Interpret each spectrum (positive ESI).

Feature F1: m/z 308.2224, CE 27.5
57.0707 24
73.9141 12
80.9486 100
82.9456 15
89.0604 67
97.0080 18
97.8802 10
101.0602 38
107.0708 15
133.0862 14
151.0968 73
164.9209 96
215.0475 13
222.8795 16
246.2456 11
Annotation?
Tentative composition C18H30NO3+. This ion alone may not settle the call. Much of the strong signal is not assigned to this ion. The spectrum may be mixed. RT 1.5 min.

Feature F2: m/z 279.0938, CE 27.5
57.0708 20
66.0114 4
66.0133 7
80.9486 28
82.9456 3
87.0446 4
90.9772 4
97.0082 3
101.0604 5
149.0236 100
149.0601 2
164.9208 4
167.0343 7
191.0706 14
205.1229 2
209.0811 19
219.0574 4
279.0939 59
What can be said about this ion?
Tentative composition C18H16OP+. Much of the strong signal is not assigned to this ion. The spectrum may be mixed. RT 1.5 min.

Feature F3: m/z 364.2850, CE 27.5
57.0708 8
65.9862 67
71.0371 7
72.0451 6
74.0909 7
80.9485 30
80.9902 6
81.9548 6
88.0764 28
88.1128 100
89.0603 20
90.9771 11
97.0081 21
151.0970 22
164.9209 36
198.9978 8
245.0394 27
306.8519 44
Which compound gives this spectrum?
Ion formula C22H38NO3+; adduct and structure open. Much of the strong signal is not assigned to this ion. RT 1.5 min.

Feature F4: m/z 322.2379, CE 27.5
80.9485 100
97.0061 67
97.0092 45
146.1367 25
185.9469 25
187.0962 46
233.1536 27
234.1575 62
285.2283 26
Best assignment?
Tentative composition C19H32NO3+. A better scan would help confirm this. Much of the strong signal is not assigned to this ion. RT 1.5 min.

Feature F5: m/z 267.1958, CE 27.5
57.0707 6 C4H9+
80.9486 3
97.0068 1
98.9847 8
109.1017 2
137.0963 5 C9H13O+
147.0807 3
159.0421 2
165.0913 22 C10H13O2+
183.1019 17 C10H15O3+
211.1332 100 C12H19O3+
239.1646 2
267.1958 3 C16H27O3+ precursor
Best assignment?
Likely formula C16H26O3 ([M+H]+, ion C16H27O3+). RT 1.5 min.

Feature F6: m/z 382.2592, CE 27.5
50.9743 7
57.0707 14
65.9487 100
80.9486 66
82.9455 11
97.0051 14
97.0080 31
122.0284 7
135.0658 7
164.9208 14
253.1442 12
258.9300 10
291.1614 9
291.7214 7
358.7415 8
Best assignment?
Tentative composition C21H36NO5+. A better scan would help confirm this. Much of the strong signal is not assigned to this ion. RT 1.5 min.

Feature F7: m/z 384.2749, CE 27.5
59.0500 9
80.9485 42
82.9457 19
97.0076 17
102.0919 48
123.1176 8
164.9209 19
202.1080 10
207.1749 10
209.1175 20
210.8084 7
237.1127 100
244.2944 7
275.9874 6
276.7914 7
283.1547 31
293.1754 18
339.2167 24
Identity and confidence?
Neutral losses: C2H7N to 339.2167. Low-mass fragments fit 123.1176 C9H15+, 102.0919 C5H12NO+. RT 1.5 min.

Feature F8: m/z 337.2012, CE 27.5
57.0708 100 C4H9+
66.0462 34
66.0482 20
80.9486 57
82.9456 14
97.0064 17
97.0092 7
106.0233 5
123.9164 5
151.0397 8 C8H7O3+
164.9209 9
197.0814 8 C10H13O4+
207.1019 46 C12H15O3+
231.1383 25 C15H19O2+
249.1496 14 C15H21O3+
253.1439 22 C14H21O4+
263.1649 20 C16H23O3+
291.1591 22 C17H23O4+
What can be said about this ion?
Tentative composition C19H29O5+. RT 1.6 min.

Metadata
MS platform: Thermo Q Exactive Orbitrap
Run details: method: hexane phase; reversed phase C18; positive mode; run type: blank
Study: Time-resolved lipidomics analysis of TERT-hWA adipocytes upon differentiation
